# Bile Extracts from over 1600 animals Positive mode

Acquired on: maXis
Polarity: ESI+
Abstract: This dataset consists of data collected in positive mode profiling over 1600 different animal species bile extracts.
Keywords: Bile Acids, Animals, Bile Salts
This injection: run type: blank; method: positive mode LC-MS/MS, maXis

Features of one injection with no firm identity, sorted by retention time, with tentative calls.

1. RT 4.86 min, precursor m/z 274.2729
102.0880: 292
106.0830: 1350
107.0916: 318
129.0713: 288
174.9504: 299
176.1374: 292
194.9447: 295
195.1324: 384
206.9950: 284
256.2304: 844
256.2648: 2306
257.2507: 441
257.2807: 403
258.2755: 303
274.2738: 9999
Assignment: The ion is C16H36NO2+.

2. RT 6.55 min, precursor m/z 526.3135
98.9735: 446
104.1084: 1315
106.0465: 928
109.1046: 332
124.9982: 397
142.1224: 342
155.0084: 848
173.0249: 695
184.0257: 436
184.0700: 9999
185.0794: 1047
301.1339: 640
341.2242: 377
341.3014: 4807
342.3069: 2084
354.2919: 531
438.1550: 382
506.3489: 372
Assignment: The ion is C24H49NO9P+.

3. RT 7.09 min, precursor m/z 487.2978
181.0746: 641
184.0674: 618
185.0856: 594
218.8879: 525
252.9084: 610
263.0462: 4487
264.0464: 1953
319.0272: 517
319.1077: 9999 C17H20O4P+ (C12H24 lost)
359.8967: 649
375.1695: 5829 C21H28O4P+ (C8H16 lost)
376.0818: 548
376.1725: 1274
377.1739: 556
407.1352: 556
427.0777: 626
429.2958: 633
485.2818: 571
Assignment: Tentatively CC(C)(C)c1cc2c(c(C(C)(C)C)c1)OP(=O)(O)Oc1c(cc(C(C)(C)C)cc1C(C)(C)C)C2 (C29H43O4P, [M+H]+). This scan alone may not settle the call. (p = 0.53).
Structure candidates for C29H43O4P [M+H]+, most likely first: CC(C)(C)c1cc2c(c(C(C)(C)C)c1)OP(=O)(O)Oc1c(cc(C(C)(C)C)cc1C(C)(C)C)C2: 53%; not listed: 47%

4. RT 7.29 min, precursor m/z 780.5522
126.0197: 803 C5H4NO3+
146.9801: 1861
148.0058: 823
184.0730: 9999 C5H15NO4P+
185.0705: 1349
208.0634: 5698
210.0663: 1038
213.1656: 1470
255.2056: 903
337.2171: 823 C23H29O2+
337.2496: 1490
338.2345: 748 C19H32NO4+
413.2462: 776
462.2686: 3283
463.2597: 1133 C26H40O5P+
542.4811: 1437
599.4771: 991
666.4873: 2885
Assignment: C44H79NO8P+; most likely C44H78NO8P as [M+H]+. No structure assigned. Class: Glycerophospholipids. (p = 0.76)

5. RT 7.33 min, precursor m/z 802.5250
148.0020: 1037
149.0098: 708
184.0720: 9999
185.0735: 549
395.2472: 1842
413.2209: 1006
413.2628: 2489
414.2641: 525
484.2279: 751
484.2650: 690
502.2586: 872 C24H41NO8P+
537.2732: 835
542.2192: 525
675.4972: 738
677.5202: 1416
678.5128: 537
799.4514: 604
800.5323: 647
Assignment: The ion is C44H78NNaO8P+. Class: Glycerophospholipids. This scan alone may not settle the call. (p = 0.91)

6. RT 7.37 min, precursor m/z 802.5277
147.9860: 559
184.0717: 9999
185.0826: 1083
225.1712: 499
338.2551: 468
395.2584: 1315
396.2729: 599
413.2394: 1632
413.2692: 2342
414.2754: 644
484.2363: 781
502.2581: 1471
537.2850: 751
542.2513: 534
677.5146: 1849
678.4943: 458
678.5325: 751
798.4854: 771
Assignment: The ion is C44H78NNaO8P+. Class: Glycerophospholipids. This scan alone may not settle the call. (p = 0.92)

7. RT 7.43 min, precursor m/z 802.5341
146.9818: 1163
148.0061: 2319
184.0719: 9999 C5H15NO4P+
395.2610: 893
413.2012: 661
413.2626: 3452
414.2716: 1310
484.2540: 1365
502.2608: 1940
520.2660: 1322
542.2397: 606
544.2501: 710
677.5123: 2411
678.4631: 630
678.5076: 1640
799.4186: 893
799.5172: 942
800.4706: 912
Assignment: Tentative composition C46H77NO8P+. (p = 0.76)

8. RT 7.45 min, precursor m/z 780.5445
126.0186: 1571 C5H4NO3+
146.9832: 1783 C4H4O4P+
148.0044: 717
184.0716: 9096 C5H15NO4P+
208.0618: 9999 C10H10NO4+
209.0647: 812
213.1609: 1108
337.2509: 4731
338.2545: 2683
413.2714: 637
414.2615: 675
462.1828: 641
462.2693: 4799
463.2259: 717
463.2718: 1870
464.2428: 1039 C21H39NO8P+
542.4962: 815
780.5484: 755 C44H79NO8P+ precursor
Assignment: C44H79NO8P+; most likely C44H78NO8P as [M+H]+. No structure assigned. Class: Glycerophospholipids. This scan alone may not settle the call. (p = 0.74)
